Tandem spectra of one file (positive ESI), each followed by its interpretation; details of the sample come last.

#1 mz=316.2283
91.0542 = 13 = C7H7+
119.0493 = 11 = C8H7O+
136.0757 = 100 = C8H10NO+
137.0792 = 8
316.2273 = 23 = C20H30NO2+ (precursor)
ID: The ion is C20H30NO2+. A better scan would help confirm this. Retention time: 13.0 min.

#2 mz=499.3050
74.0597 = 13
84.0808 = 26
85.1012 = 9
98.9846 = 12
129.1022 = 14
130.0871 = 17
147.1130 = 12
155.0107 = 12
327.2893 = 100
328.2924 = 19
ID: By mass alone: 130.0871 C6H12NO2+, 85.1012 C6H13+, 84.0808 C5H10N+, 74.0597 C3H8NO+. Possible markers: 84.0808 (lysine or pipecolate immonium). Formula: undetermined. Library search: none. Retention time: 13.0 min.

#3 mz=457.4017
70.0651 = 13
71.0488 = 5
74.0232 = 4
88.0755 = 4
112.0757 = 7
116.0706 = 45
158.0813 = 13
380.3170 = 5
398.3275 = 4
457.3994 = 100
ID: By mass alone: 158.0813 C7H12NO3+, 116.0706 C5H10NO2+, 88.0755 C4H10NO+, 74.0232 C2H4NO2+, 70.0651 C4H8N+. Possible markers: 70.0651 (proline immonium). Tentative formulas, best first: C26H53N2O4+, score 0.32. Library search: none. Retention time: 13.1 min.

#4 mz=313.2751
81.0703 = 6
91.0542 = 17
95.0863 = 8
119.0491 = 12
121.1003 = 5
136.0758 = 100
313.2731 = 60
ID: Ion formula probably C19H37O3+. This spectrum alone may not be enough to confirm it. Much of the strong signal is not assigned to this ion. Retention time: 13.1 min.

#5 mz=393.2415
81.0698 = 6 = C6H9+
83.0856 = 4 = C6H11+
85.1016 = 5 = C6H13+
95.0858 = 13 = C7H11+
98.9842 = 31 = H4O4P+
109.1012 = 6 = C8H13+
155.0106 = 100 = C3H8O5P+
239.2371 = 23 = C16H31O+
240.2404 = 4
393.2400 = 6 = C19H38O6P+ (precursor)
ID: Ion formula probably C19H38O6P+. Retention time: 13.1 min.
Ranked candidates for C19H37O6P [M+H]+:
- CPA(16:0/0:0), CCCCCCCCCCCCCCCC(=O)OCC1COP(=O)(O)O1 0.44
- other 0.56

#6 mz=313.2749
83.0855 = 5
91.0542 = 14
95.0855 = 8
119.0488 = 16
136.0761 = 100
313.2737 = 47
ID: By mass alone: 95.0855 C7H11+, 91.0542 C7H7+. Formula: undetermined. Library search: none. Retention time: 13.1 min.

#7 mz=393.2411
81.0698 = 6 = C6H9+
83.0858 = 4 = C6H11+
85.1009 = 6 = C6H13+
95.0855 = 11 = C7H11+
98.9842 = 31 = H4O4P+
109.1009 = 6 = C8H13+
155.0102 = 100 = C3H8O5P+
156.0133 = 4
239.2373 = 26 = C16H31O+
393.2399 = 9 = C19H38O6P+ (precursor)
ID: Ion formula probably C19H38O6P+. Retention time: 13.2 min.
Ranked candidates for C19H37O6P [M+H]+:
- CPA(16:0/0:0), CCCCCCCCCCCCCCCC(=O)OCC1COP(=O)(O)O1 0.44
- other 0.56

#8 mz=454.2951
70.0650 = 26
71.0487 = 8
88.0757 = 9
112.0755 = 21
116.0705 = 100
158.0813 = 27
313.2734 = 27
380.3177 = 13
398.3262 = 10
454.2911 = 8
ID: Tentative formulas, best first: C28H40NO4+, score 0.78; C21H45NO7P+, score 0.10. The first would be C28H39NO4 as [M+H]+. Under C28H40NO4+: main product ions: 158.0813 C7H12NO3+, 116.0705 C5H10NO2+, 112.0755 C6H10NO+, 88.0757 C4H10NO+, 71.0487 C4H7O+, 70.0650 C4H8N+. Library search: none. Retention time: 13.2 min.

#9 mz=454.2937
70.0650 = 24 = C4H8N+
71.0484 = 15 = C4H7O+
74.0229 = 8 = C2H4NO2+
88.0759 = 9 = C4H10NO+
112.0761 = 11 = C6H10NO+
116.0707 = 100 = C5H10NO2+
158.0810 = 30 = C7H12NO3+
313.2733 = 24 = C19H37O3+
380.3171 = 15
398.3264 = 13
ID: Ion formula probably C21H45NO7P+. This spectrum alone may not be enough to confirm it. Retention time: 13.2 min.
Ranked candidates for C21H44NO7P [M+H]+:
- CCC(C)CCCCCCCCCCC(=O)OCC(O)COP(=O)(O)OCCNC 0.21
- CCCCCCCCCCCCCCC(=O)OCC(O)COP(=O)(O)OCCNC (in silico) 0.08
- other 0.71

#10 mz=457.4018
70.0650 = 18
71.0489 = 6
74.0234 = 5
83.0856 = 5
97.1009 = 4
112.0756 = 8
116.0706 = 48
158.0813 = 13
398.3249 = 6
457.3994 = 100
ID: By mass alone: 158.0813 C7H12NO3+, 116.0706 C5H10NO2+, 97.1009 C7H13+, 83.0856 C6H11+, 74.0234 C2H4NO2+, 70.0650 C4H8N+. Possible markers: 70.0650 (proline immonium). Tentative formulas, best first: C26H53N2O4+, score 0.40. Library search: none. Retention time: 13.3 min.

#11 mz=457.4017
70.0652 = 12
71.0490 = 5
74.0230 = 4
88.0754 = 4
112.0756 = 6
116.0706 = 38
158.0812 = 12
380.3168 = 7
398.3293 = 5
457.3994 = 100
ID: Losses from the precursor: C3H9N to 398.3293. By mass alone: 116.0706 C5H10NO2+, 88.0754 C4H10NO+, 74.0230 C2H4NO2+, 70.0652 C4H8N+. Possible markers: 70.0652 (proline immonium). Tentative formulas, best first: C26H53N2O4+, score 0.46. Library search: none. Retention time: 13.3 min.

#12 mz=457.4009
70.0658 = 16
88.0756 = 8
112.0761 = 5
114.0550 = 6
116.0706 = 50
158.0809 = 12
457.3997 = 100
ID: Tentative formulas, best first: C26H53N2O4+, score 0.65. The first would be C26H52N2O4 as [M+H]+. Under C26H53N2O4+: main product ions: 158.0809 C7H12NO3+, 116.0706 C5H10NO2+, 114.0550 C5H8NO2+, 112.0761 C6H10NO+, 88.0756 C4H10NO+, 70.0658 C4H8N+. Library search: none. Retention time: 13.3 min.

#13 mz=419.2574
81.0703 = 9 = C6H9+
95.0858 = 10 = C7H11+
98.9841 = 31 = H4O4P+
109.1011 = 8 = C8H13+
121.1019 = 7 = C9H13+
135.1169 = 7 = C10H15+
155.0106 = 100 = C3H8O5P+
247.2419 = 7 = C18H31+
265.2530 = 35 = C18H33O+
266.2575 = 8
ID: Tentatively CPA(18:1(9Z)/0:0), CCCCCCCCC=CCCCCCCCC(=O)OCC1COP(=O)(O)O1 or a related isomer (C21H39O6P, [M+H]+). Retention time: 13.4 min.

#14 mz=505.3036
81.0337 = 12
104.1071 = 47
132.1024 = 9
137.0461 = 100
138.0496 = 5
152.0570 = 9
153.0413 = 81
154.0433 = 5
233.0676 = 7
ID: By mass alone: 132.1024 C6H14NO2+, 104.1071 C5H14NO+, 81.0337 C5H5O+. Possible markers: 104.1071 (choline). Formula: undetermined. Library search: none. Retention time: 13.4 min.

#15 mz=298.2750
69.0697 = 7 = C5H9+
79.0541 = 7 = C6H7+
81.0697 = 12 = C6H9+
83.0858 = 12 = C6H11+
93.0696 = 8 = C7H9+
95.0857 = 13 = C7H11+
97.1011 = 6 = C7H13+
121.1012 = 7 = C9H13+
281.2480 = 18 = C18H33O2+ (NH3 lost)
298.2742 = 100 = C18H36NO2+ (precursor)
ID: A weak lead: NAE 16:1, C18H35NO2, [M+H]+. Retention time: 13.4 min.

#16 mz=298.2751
69.0702 = 6 = C5H9+
79.0542 = 6 = C6H7+
81.0699 = 11 = C6H9+
83.0857 = 11 = C6H11+
93.0699 = 8 = C7H9+
95.0857 = 11 = C7H11+
121.1013 = 8 = C9H13+
280.2642 = 6 = C18H34NO+ (H2O lost)
281.2484 = 14 = C18H33O2+ (NH3 lost)
298.2744 = 100 = C18H36NO2+ (precursor)
ID: A weak lead: NAE 16:1, C18H35NO2, [M+H]+. Retention time: 13.5 min.

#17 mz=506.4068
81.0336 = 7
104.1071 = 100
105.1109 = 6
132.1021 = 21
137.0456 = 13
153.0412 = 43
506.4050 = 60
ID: By mass alone: 132.1021 C6H14NO2+, 104.1071 C5H14NO+, 81.0336 C5H5O+. Possible markers: 104.1071 (choline). Formula: undetermined. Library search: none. Retention time: 13.5 min.

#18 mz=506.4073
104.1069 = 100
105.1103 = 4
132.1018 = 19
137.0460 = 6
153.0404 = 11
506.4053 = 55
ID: By mass alone: 104.1069 C5H14NO+. Possible markers: 104.1069 (choline). Tentative formulas, best first: C27H56NO7+, score 0.26. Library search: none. Retention time: 13.6 min.

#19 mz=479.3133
81.0334 = 52 = C5H5O+
127.0500 = 100 = C5H7N2O2+
137.0457 = 50
335.2596 = 5 = C21H35O3+
ID: Ion formula probably C26H43N2O6+. Likely class: Pyrimidine nucleosides. Retention time: 14.6 min.
Ranked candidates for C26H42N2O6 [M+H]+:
- CCCCCCC=CCCCCCCCC(=O)OCC1OC(n2cc(C)c(=O)[nH]c2=O)CC1O (in silico) 0.12
- other 0.88

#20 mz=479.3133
81.0336 = 49 = C5H5O+
127.0501 = 100 = C5H7N2O2+
128.0527 = 4
137.0455 = 45
207.0770 = 5 = C10H11N2O3+
335.2582 = 4 = C21H35O3+
ID: Ion formula probably C26H43N2O6+. Retention time: 14.6 min.
Ranked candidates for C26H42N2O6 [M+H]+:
- CCCCCCC=CCCCCCCCC(=O)OCC1OC(n2cc(C)c(=O)[nH]c2=O)CC1O (in silico) 0.12
- other 0.88

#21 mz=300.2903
71.0853 = 4 = C5H11+
81.0694 = 6 = C6H9+
83.0852 = 4 = C6H11+
85.1012 = 6 = C6H13+
95.0856 = 13 = C7H11+
109.1013 = 5 = C8H13+
239.2378 = 4 = C16H31O+ (C2H7NO lost)
282.2793 = 10 = C18H36NO+ (H2O lost)
283.2640 = 13 = C18H35O2+ (NH3 lost)
300.2897 = 100 = C18H38NO2+ (precursor)
ID: Likely Palmitoylethanolamide, CCCCCCCCCCCCCCCC(=O)NCCO or a close isomer (C18H37NO2, [M+H]+). Retention time: 14.6 min.
Ranked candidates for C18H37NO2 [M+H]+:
- Palmitoylethanolamide, CCCCCCCCCCCCCCCC(=O)NCCO 0.74
- 2-aminoethyl hexadecanoate, CCCCCCCCCCCCCCCC(=O)OCCN 0.04
- other 0.22

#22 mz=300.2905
71.0853 = 4 = C5H11+
81.0698 = 6 = C6H9+
83.0848 = 4 = C6H11+
85.1009 = 6 = C6H13+
95.0857 = 13 = C7H11+
109.1015 = 5 = C8H13+
239.2367 = 4 = C16H31O+ (C2H7NO lost)
282.2799 = 11 = C18H36NO+ (H2O lost)
283.2637 = 16 = C18H35O2+ (NH3 lost)
300.2896 = 100 = C18H38NO2+ (precursor)
ID: Likely Palmitoylethanolamide, CCCCCCCCCCCCCCCC(=O)NCCO or a close isomer (C18H37NO2, [M+H]+). Retention time: 14.7 min.
Ranked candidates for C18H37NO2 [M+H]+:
- Palmitoylethanolamide, CCCCCCCCCCCCCCCC(=O)NCCO 0.75
- 2-aminoethyl hexadecanoate, CCCCCCCCCCCCCCCC(=O)OCCN 0.04
- other 0.21

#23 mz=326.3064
69.0699 = 7 = C5H9+
81.0697 = 9 = C6H9+
83.0857 = 12 = C6H11+
93.0696 = 5 = C7H9+
95.0857 = 12 = C7H11+
97.1007 = 8 = C7H13+
121.1012 = 5 = C9H13+
308.2957 = 7 = C20H38NO+ (H2O lost)
309.2797 = 13 = C20H37O2+ (NH3 lost)
326.3054 = 100 = C20H40NO2+ (precursor)
ID: A weak lead: NAE 18:1, C20H39NO2, [M+H]+. Retention time: 15.0 min.

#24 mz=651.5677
70.0651 = 26 = C4H8N+
115.0867 = 100 = C5H11N2O+
116.0706 = 23 = C5H10NO2+
133.0977 = 8 = C5H13N2O2+
378.3026 = 6
651.5674 = 80 = C39H75N2O5+ (precursor)
ID: Tentatively CCCCCCCCC=CCCCCCCCCCCCC(=O)OC(CCCCC)CCCCCC(=O)NC(CCCN)C(=O)O or a related isomer (C39H74N2O5, [M+H]+). Retention time: 15.1 min.

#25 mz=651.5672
70.0650 = 25 = C4H8N+
115.0866 = 100 = C5H11N2O+
116.0707 = 18 = C5H10NO2+
133.0974 = 8 = C5H13N2O2+
159.0764 = 5 = C6H11N2O3+
352.2852 = 7 = C21H38NO3+
651.5662 = 84 = C39H75N2O5+ (precursor)
ID: Tentatively CCCCCCCCC=CCCCCCCCCCCCC(=O)OC(CCCCC)CCCCCC(=O)NC(CCCN)C(=O)O or a related isomer (C39H74N2O5, [M+H]+). Likely class: Carboxylic acids and derivatives. Retention time: 15.1 min.

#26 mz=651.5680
70.0653 = 26 = C4H8N+
95.0852 = 4 = C7H11+
115.0862 = 100 = C5H11N2O+
116.0702 = 21 = C5H10NO2+
116.0886 = 7
133.0973 = 9 = C5H13N2O2+
352.2832 = 6 = C21H38NO3+
378.3000 = 5 = C23H40NO3+
651.5657 = 89 = C39H75N2O5+ (precursor)
ID: Tentatively CCCCCCCCC=CCCCCCCCCCCCC(=O)OC(CCCCC)CCCCCC(=O)NC(CCCN)C(=O)O or a related isomer (C39H74N2O5, [M+H]+). Retention time: 15.2 min.

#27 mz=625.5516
70.0651 = 31 = C4H8N+
115.0864 = 100 = C5H11N2O+
116.0706 = 21 = C5H10NO2+
116.0888 = 7
133.0976 = 8 = C5H13N2O2+
352.2856 = 8 = C21H38NO3+
369.3133 = 5
623.0329 = 41
624.0323 = 11
625.5490 = 91 = C37H73N2O5+ (precursor)
ID: Ion C37H73N2O5+, likely [M+H]+ of C37H72N2O5; structure open. Retention time: 15.2 min.
Ranked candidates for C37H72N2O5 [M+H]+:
- CCCCCCCCCCCCCCCC(=O)OC(CCCCCCCCCCCCC)CC(=O)NC(CCCN)C(=O)O 0.20
- CCCCCCCCCCCCCCCC(=O)OC(CCCCCCCC)CCCCCCC(=O)NC(CCCN)C(=O)O 0.05
- other 0.75

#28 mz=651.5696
70.0650 = 27 = C4H8N+
95.0861 = 6 = C7H11+
115.0865 = 100 = C5H11N2O+
116.0704 = 23 = C5H10NO2+
116.0893 = 7
133.0979 = 6 = C5H13N2O2+
352.2844 = 4 = C21H38NO3+
651.5648 = 81 = C39H75N2O5+ (precursor)
ID: Tentatively CCCCCCCCC=CCCCCCCCCCCCC(=O)OC(CCCCC)CCCCCC(=O)NC(CCCN)C(=O)O or a related isomer (C39H74N2O5, [M+H]+). Retention time: 15.4 min.

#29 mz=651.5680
70.0649 = 24 = C4H8N+
115.0865 = 100 = C5H11N2O+
116.0703 = 20 = C5H10NO2+
116.0895 = 8
133.0964 = 7 = C5H13N2O2+
378.3017 = 5 = C23H40NO3+
651.5648 = 74 = C39H75N2O5+ (precursor)
ID: Tentatively CCCCCCCCC=CCCCCCCCCCCCC(=O)OC(CCCCC)CCCCCC(=O)NC(CCCN)C(=O)O or a related isomer (C39H74N2O5, [M+H]+). Retention time: 15.4 min.

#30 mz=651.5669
70.0646 = 25 = C4H8N+
95.0852 = 5 = C7H11+
115.0864 = 100 = C5H11N2O+
116.0705 = 20 = C5H10NO2+
116.0890 = 6
133.0968 = 8 = C5H13N2O2+
141.0660 = 5 = C6H9N2O2+
352.2839 = 5 = C21H38NO3+
378.2994 = 4 = C23H40NO3+
651.5664 = 70 = C39H75N2O5+ (precursor)
ID: Tentatively CCCCCCCCC=CCCCCCCCCCCCC(=O)OC(CCCCC)CCCCCC(=O)NC(CCCN)C(=O)O or a related isomer (C39H74N2O5, [M+H]+). Retention time: 15.4 min.

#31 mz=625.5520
70.0651 = 25 = C4H8N+
115.0863 = 100 = C5H11N2O+
116.0707 = 22 = C5H10NO2+
130.0640 = 9 = C9H8N+
133.0970 = 10 = C5H13N2O2+
352.2840 = 7 = C21H38NO3+
496.0853 = 10
623.0302 = 32
624.0330 = 9
625.5504 = 84 = C37H73N2O5+ (precursor)
ID: Ion C37H73N2O5+, likely [M+H]+ of C37H72N2O5; structure open. Retention time: 15.5 min.
Ranked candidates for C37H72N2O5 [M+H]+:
- CCCCCCCCCCCCCCCC(=O)OC(CCCCCCCCCCCCC)CC(=O)NC(CCCN)C(=O)O 0.20
- CCCCCCCCCCCCCCCC(=O)OC(CCCCCCCC)CCCCCCC(=O)NC(CCCN)C(=O)O 0.05
- other 0.75

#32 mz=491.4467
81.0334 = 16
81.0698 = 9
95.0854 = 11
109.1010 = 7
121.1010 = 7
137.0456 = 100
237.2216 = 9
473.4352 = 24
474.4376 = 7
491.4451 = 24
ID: Ion formula probably C32H59O3+. A better scan would help confirm this. Much of the strong signal is not assigned to this ion. Retention time: 15.6 min.

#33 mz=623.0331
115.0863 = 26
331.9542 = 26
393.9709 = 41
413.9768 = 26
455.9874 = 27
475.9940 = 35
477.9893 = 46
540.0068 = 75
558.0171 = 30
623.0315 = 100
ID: By mass alone: 115.0863 C5H11N2O+. Formula: undetermined. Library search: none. Retention time: 15.7 min.

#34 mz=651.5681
70.0650 = 24 = C4H8N+
115.0863 = 100 = C5H11N2O+
116.0705 = 18 = C5H10NO2+
116.0891 = 6
133.0974 = 6 = C5H13N2O2+
159.0764 = 4 = C6H11N2O3+
352.2857 = 4 = C21H38NO3+
378.2993 = 4 = C23H40NO3+
651.5669 = 73 = C39H75N2O5+ (precursor)
ID: Tentatively CCCCCCCCC=CCCCCCCCCCCCC(=O)OC(CCCCC)CCCCCC(=O)NC(CCCN)C(=O)O or a related isomer (C39H74N2O5, [M+H]+). Retention time: 15.7 min.

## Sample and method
Organism or sample type: Vibrio coralliilyticus
Acquired on: impact II
Study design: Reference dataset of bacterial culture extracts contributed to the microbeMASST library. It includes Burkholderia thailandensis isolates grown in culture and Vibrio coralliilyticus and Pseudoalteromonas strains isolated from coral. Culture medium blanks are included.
Extract: fresh (wet) material
Material: bacterial culture from coral isolate
